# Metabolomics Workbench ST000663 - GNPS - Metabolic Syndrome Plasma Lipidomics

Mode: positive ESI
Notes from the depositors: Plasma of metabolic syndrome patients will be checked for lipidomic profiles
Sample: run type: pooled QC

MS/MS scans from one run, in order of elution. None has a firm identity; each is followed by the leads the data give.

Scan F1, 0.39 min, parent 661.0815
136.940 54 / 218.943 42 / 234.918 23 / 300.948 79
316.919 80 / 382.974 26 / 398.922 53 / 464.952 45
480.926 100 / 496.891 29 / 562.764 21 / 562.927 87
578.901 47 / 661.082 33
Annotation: Reads as inorganic or metal-containing ion. (p = 0.80)

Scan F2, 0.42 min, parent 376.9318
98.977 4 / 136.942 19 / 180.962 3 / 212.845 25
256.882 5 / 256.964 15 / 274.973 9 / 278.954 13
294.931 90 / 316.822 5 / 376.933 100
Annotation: Reads as inorganic or metal-containing ion. (p = 0.80)

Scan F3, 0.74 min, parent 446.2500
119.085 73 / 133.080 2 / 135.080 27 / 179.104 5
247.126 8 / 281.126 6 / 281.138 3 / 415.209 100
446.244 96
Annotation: Neutral losses: CH5N to 415.209. Fragments with one fitting formula: 119.085 C9H11+.

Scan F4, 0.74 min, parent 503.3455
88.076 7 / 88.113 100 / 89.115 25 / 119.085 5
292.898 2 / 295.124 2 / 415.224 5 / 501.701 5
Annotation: Fragments with one fitting formula: 88.113 C5H14N+, 88.076 C4H10NO+.

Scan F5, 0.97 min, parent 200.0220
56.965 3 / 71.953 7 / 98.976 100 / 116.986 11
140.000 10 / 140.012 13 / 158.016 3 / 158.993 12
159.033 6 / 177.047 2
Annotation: Reads as calcium adduct ion (CaC6H10NO4+). (p = 0.80)

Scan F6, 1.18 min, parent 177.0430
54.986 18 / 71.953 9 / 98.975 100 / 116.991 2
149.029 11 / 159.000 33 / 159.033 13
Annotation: Reads as metal adduct ion. (p = 0.84)

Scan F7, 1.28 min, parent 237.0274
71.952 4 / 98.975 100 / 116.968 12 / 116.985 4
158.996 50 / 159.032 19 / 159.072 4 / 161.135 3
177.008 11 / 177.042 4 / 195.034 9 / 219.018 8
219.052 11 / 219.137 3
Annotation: Reads as metal adduct ion. (p = 0.54)

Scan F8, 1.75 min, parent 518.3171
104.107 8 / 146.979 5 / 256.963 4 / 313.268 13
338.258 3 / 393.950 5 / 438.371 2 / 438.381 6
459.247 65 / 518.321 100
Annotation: Tentatively the lipid LPC 16:0 (C24H50NO7P, [M+Na]+). (p = 0.60).
Peaks: 518.321: C24H50NNaO7P+ precursor; 459.247: C21H41NaO7P+; 104.107: C5H14NO+

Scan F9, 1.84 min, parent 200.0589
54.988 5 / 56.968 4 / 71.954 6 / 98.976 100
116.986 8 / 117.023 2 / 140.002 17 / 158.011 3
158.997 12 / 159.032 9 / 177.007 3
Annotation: Reads as calcium adduct ion (CaC7H14NO3+). (p = 0.58)

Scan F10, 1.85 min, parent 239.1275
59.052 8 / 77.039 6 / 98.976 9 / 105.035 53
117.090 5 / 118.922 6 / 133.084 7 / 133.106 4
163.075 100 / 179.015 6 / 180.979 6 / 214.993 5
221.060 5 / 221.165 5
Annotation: Best ion formula, uncertain: C13H19O4+. This spectrum alone may not be enough to confirm it. (p = 0.65).
Peaks: 163.075: C10H11O2+; 77.039: C6H5+

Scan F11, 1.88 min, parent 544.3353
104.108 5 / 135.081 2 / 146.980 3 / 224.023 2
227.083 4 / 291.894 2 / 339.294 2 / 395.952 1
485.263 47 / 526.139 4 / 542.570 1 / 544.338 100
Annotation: Probably LPC 20:4, C28H50NO7P, as [M+H]+. (p = 0.84).
Peaks: 544.338: C28H51NO7P+ precursor; 485.263: C25H42O7P+; 227.083: C11H16O3P+; 135.081: C9H11O+; 104.108: C5H14NO+

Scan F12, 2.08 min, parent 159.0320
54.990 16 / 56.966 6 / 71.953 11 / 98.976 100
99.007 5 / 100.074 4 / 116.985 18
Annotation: Reads as inorganic or metal-containing ion. (p = 0.80)

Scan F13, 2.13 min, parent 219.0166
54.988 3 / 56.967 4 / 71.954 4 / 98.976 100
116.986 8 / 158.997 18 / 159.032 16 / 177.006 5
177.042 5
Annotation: Reads as metal adduct ion. (p = 0.66)

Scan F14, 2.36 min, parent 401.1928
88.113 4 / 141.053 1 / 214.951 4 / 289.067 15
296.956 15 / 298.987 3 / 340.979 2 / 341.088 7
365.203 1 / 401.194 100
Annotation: Best ion formula, uncertain: C21H30NaO6+. This ion alone may not settle the call.

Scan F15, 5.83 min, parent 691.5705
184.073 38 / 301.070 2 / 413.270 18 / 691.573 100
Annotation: Tentatively the lipid SM 33:0;O2 (C38H79N2O6P, [M+H]+). (p = 0.68).
Peaks: 691.573: C38H80N2O6P+ precursor; 184.073: C5H15NO4P+

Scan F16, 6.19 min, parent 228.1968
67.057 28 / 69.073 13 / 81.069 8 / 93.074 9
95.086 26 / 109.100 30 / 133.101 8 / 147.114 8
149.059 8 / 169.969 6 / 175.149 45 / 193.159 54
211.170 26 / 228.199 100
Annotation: Neutral losses: NH3 to 211.170, H2O + NH3 to 193.159. Fragments with one fitting formula: 95.086 C7H11+.

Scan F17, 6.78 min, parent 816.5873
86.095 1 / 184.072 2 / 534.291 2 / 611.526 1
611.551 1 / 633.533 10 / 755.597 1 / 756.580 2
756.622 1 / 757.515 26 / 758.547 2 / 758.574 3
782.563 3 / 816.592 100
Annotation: Best ion formula, uncertain: C46H84NNaO7P+. Class: Glycerophospholipids. (p = 0.52).
Peaks: 816.592: C46H84NNaO7P+ precursor; 757.515: C43H75NaO7P+; 86.095: C5H12N+

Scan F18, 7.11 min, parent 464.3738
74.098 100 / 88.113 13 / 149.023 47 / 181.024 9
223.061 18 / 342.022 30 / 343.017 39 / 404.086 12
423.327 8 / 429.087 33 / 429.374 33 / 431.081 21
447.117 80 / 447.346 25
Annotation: Neutral losses: NH3 to 447.346. Fragments with one fitting formula: 88.113 C5H14N+.

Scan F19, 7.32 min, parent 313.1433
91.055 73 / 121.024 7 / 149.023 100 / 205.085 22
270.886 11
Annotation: Likely Benzyl butyl phthalate, CCCCOC(=O)c1ccccc1C(=O)OCc1ccccc1 or a close isomer (C19H20O4, [M+H]+). Class: Benzene and substituted derivatives. (p = 0.81).
Peaks: 205.085: C12H13O3+; 149.023: C8H5O3+; 91.055: C7H7+
Chance of each structure for C19H20O4 [M+H]+: Benzyl butyl phthalate, CCCCOC(=O)c1ccccc1C(=O)OCc1ccccc1 (0.45); other (0.55)

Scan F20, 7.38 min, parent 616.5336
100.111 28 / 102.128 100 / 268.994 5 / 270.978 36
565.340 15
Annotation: Fragments with one fitting formula: 102.128 C6H16N+, 100.111 C6H14N+.

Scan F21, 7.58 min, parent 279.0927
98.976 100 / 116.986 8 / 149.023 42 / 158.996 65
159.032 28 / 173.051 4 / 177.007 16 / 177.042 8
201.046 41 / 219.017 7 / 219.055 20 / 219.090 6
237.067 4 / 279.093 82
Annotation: The ion is C18H16OP+. Much of the strong signal is not assigned to this ion.

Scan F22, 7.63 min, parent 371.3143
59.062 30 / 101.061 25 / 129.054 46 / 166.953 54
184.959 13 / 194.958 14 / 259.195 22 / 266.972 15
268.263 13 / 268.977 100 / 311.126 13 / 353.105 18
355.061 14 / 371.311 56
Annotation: Best ion formula, uncertain: C22H43O4+. This spectrum alone may not be enough to confirm it.

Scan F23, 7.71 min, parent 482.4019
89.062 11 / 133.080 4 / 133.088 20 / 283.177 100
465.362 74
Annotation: Best ion formula, uncertain: C25H56NO7+. This scan alone may not settle the call.

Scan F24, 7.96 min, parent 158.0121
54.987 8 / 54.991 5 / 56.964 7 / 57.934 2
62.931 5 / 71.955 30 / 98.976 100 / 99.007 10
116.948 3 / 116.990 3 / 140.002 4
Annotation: Reads as inorganic or metal-containing ion. (p = 0.80)

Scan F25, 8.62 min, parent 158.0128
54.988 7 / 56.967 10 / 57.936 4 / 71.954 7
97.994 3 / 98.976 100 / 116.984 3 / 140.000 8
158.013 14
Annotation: Reads as inorganic or metal-containing ion. (p = 0.80)

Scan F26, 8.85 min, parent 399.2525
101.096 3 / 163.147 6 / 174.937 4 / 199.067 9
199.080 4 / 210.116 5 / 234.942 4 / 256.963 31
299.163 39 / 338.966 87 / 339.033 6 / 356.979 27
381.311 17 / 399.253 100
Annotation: The ion is C18H40O7P+.

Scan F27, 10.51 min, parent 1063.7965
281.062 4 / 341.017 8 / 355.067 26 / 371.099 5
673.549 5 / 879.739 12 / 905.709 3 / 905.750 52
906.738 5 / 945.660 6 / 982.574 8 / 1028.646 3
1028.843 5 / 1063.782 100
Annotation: Reads as siloxane background ion. This scan alone may not settle the call. (p = 0.93)

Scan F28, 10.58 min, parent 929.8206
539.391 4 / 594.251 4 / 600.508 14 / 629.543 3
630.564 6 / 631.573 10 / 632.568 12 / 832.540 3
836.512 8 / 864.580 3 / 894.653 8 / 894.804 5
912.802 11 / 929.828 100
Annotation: Best ion formula, uncertain: C58H109N2O6+. This ion alone may not settle the call.

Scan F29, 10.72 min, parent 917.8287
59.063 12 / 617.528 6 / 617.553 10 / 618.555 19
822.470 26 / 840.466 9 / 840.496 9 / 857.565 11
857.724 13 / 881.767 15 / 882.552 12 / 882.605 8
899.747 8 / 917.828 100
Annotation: The ion is C57H109N2O6+. This ion alone may not settle the call.
